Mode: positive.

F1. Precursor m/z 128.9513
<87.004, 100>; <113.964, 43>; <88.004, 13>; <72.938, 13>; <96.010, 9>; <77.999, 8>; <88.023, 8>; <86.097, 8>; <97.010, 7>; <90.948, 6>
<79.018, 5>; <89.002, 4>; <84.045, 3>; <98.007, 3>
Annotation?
Reads as iron adduct ion (FeC2H3NO2+). Estimated probability 0.97. RT = 10 s

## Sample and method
Species: Mus musculus
MS platform: Q Exactive
Study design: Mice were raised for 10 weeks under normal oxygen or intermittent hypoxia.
Material: pulmonary artery
Title: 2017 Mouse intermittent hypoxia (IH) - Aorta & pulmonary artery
